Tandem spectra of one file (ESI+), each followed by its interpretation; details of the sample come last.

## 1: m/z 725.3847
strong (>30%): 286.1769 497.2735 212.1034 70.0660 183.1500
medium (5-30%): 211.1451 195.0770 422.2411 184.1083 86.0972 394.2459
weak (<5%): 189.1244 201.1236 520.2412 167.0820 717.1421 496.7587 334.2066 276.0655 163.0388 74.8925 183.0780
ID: Tentative composition C32H53N8O11+. Eluted at 532 s.
Assigned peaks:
- 520.2412: C24H34N5O8+
- 286.1769: C13H24N3O4+
- 212.1034: C9H14N3O3+
- 211.1451: C11H19N2O2+
- 201.1236: C9H17N2O3+
- 195.0770: C9H11N2O3+
- 189.1244: C8H17N2O3+
- 184.1083: C8H14N3O2+
- 183.1500: C10H19N2O+
- 167.0820: C8H11N2O2+
- 86.0972: C5H12N+
- 70.0660: C4H8N+

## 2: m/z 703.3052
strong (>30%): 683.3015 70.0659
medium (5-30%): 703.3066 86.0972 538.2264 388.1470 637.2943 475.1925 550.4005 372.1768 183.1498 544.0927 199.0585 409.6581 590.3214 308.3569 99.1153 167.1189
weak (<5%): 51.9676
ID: By mass alone: 167.1189 C9H15N2O+, 86.0972 C5H12N+. No confident formula. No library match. Eluted at 534 s.

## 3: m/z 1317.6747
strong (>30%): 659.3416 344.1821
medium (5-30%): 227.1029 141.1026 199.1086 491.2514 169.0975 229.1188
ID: Composition C64H93N12O18+; not identified further. Another ion of the same compound would help confirm this. Some main peaks are unassigned, so the spectrum may be mixed. Eluted at 534 s.

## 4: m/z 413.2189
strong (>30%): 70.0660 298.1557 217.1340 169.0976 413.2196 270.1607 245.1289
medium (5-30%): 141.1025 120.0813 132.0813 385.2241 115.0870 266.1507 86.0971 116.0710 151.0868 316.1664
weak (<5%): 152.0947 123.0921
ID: Likely formula C22H28N4O4 ([M+H]+, ion C22H29N4O4+). Eluted at 534 s.
Assigned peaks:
- 413.2196: C22H29N4O4+ (precursor)
- 385.2241: C21H29N4O3+ (CO lost)
- 316.1664: C17H22N3O3+ (C5H7NO lost)
- 298.1557: C17H20N3O2+
- 270.1607: C16H20N3O+
- 266.1507: C13H20N3O3+
- 245.1289: C14H17N2O2+
- 217.1340: C13H17N2O+
- 169.0976: C8H13N2O2+
- 151.0868: C8H11N2O+
- 141.1025: C7H13N2O+
- 132.0813: C9H10N+
- 123.0921: C7H11N2+
- 120.0813: C8H10N+
- 116.0710: C5H10NO2+
- 115.0870: C5H11N2O+
- 86.0971: C5H12N+
- 70.0660: C4H8N+

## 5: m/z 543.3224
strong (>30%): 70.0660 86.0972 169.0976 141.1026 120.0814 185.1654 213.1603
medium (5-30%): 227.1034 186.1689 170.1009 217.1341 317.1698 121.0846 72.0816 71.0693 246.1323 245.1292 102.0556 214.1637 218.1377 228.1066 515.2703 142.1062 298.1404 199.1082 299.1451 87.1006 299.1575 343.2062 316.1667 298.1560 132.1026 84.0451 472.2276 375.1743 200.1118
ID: By mass alone: 169.0976 C8H13N2O2+, 141.1026 C7H13N2O+, 132.1026 C6H14NO2+, 120.0814 C8H10N+, 102.0556 C4H8NO2+, 86.0972 C5H12N+, 84.0451 C4H6NO+. No confident formula. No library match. Eluted at 534 s.

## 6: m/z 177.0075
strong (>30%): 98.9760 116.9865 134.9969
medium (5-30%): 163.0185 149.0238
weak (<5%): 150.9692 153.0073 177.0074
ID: Probably not a sample metabolite as such: calcium adduct ion, CaC4H9O5+. Eluted at 535 s.

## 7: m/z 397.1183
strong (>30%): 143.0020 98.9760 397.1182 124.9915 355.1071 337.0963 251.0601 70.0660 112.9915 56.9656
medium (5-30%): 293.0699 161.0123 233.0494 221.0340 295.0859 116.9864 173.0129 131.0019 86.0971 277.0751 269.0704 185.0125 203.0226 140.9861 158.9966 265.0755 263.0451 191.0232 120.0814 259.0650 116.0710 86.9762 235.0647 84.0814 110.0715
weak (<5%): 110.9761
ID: Probably not a sample metabolite as such: calcium adduct ion, CaC17H25O8+. Eluted at 539 s.

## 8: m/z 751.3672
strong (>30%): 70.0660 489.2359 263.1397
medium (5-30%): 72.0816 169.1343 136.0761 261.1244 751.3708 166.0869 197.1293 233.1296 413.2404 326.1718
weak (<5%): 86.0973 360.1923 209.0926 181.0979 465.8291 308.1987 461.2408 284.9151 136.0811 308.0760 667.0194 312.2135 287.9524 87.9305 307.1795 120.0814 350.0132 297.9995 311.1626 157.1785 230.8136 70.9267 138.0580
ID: [M+H]+ of C38H50N6O10; a weak lead is CC(C)C(NC(=O)C1CCCN1C(=O)C(N)Cc1ccc(O)cc1)C(=O)NC(CCC(=O)O)C(=O)N1CCCC1C(=O)NC(Cc1ccccc1)C(=O)O or something close to it. Class: Carboxylic acids and derivatives. Eluted at 542 s.
Structure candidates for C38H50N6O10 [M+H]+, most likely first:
- CC(C)C(NC(=O)C1CCCN1C(=O)C(N)Cc1ccc(O)cc1)C(=O)NC(CCC(=O)O)C(=O)N1CCCC1C(=O)NC(Cc1ccccc1)C(=O)O: 61%
- other: 39%
Assigned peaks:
- 751.3708: C38H51N6O10+ (precursor)
- 489.2359: C24H33N4O7+
- 360.1923: C19H26N3O4+
- 326.1718: C15H24N3O5+
- 308.1987: C16H26N3O3+
- 263.1397: C14H19N2O3+
- 261.1244: C14H17N2O3+
- 233.1296: C13H17N2O2+
- 209.0926: C10H13N2O3+
- 197.1293: C10H17N2O2+
- 181.0979: C9H13N2O2+
- 169.1343: C9H17N2O+
- 166.0869: C9H12NO2+
- 136.0761: C8H10NO+
- 86.0973: C5H12N+
- 72.0816: C4H10N+
- 70.0660: C4H8N+

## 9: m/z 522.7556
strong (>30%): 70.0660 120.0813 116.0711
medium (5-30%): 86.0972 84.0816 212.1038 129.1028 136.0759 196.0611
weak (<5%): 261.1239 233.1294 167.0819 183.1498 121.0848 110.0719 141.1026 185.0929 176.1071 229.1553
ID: By mass alone: 136.0759 C8H10NO+, 129.1028 C6H13N2O+, 120.0813 C8H10N+, 116.0711 C5H10NO2+, 86.0972 C5H12N+, 84.0816 C5H10N+. No confident formula. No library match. Eluted at 543 s.

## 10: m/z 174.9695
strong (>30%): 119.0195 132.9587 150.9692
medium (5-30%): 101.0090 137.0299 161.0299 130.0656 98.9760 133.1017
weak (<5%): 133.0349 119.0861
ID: Probably not a sample metabolite as such: iron adduct ion, FeC4H7O4+. Eluted at 543 s.

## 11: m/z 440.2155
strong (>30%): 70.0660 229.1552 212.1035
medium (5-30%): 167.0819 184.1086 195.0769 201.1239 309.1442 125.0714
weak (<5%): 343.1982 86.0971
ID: By mass alone: 167.0819 C8H11N2O2+, 125.0714 C6H9N2O+. No confident formula. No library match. Eluted at 544 s.

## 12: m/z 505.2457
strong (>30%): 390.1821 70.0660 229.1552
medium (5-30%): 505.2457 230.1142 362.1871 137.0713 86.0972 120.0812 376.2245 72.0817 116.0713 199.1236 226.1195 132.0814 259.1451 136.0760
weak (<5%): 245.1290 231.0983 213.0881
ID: Tentative composition C28H33N4O5+. Eluted at 545 s.
Assigned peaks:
- 505.2457: C28H33N4O5+ (precursor)
- 390.1821: C23H24N3O3+
- 362.1871: C22H24N3O2+
- 259.1451: C15H19N2O2+
- 245.1290: C14H17N2O2+
- 230.1142: C9H16N3O4+
- 229.1552: C11H21N2O3+
- 226.1195: C10H16N3O3+
- 199.1236: C13H15N2+
- 137.0713: C7H9N2O+
- 136.0760: C8H10NO+
- 132.0814: C9H10N+
- 120.0812: C8H10N+
- 116.0713: C5H10NO2+
- 86.0972: C5H12N+
- 72.0817: C4H10N+
- 70.0660: C4H8N+

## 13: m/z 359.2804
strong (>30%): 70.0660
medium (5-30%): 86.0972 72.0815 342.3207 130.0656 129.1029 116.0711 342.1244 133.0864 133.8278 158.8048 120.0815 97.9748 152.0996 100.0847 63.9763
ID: By mass alone: 133.0864 C6H13O3+, 130.0656 C9H8N+, 129.1029 C6H13N2O+, 120.0815 C8H10N+, 116.0711 C5H10NO2+, 86.0972 C5H12N+, 72.0815 C4H10N+. No confident formula. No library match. Eluted at 546 s.

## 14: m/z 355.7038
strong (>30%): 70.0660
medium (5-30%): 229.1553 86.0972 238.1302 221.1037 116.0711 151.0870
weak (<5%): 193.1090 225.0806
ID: By mass alone: 151.0870 C8H11N2O+, 116.0711 C5H10NO2+, 86.0972 C5H12N+. No confident formula. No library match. Eluted at 546 s.

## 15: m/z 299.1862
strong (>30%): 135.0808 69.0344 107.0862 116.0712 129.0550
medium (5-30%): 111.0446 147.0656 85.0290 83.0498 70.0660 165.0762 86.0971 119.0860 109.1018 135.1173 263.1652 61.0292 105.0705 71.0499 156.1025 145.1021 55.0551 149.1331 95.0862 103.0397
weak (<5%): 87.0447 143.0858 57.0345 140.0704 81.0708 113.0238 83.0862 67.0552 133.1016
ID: By mass alone: 165.0762 C6H13O5+, 149.1331 C11H17+, 147.0656 C6H11O4+, 135.1173 C10H15+, 135.0808 C9H11O+, 129.0550 C6H9O3+, 119.0860 C9H11+, 111.0446 C6H7O2+, 109.1018 C8H13+, 107.0862 C8H11+, 105.0705 C8H9+, 103.0397 C4H7O3+, 95.0862 C7H11+, 86.0971 C5H12N+, 85.0290 C4H5O2+, 83.0498 C5H7O+. No confident formula. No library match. Eluted at 547 s.

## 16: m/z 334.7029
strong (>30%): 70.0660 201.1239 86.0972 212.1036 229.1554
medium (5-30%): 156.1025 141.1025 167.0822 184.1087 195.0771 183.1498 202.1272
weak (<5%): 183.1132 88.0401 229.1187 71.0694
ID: By mass alone: 86.0972 C5H12N+. No confident formula. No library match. Eluted at 547 s.

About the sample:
Species: Bacillus amyloliquefaciens
Mass spectrometer: Q Exactive
Study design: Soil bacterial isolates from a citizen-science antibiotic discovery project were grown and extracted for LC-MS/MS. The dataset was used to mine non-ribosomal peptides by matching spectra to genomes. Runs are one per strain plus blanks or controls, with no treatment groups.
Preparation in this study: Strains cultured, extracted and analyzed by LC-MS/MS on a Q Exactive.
Strain: GZYCT-4
Dataset: Tiny Earth JGI strains Batch 1
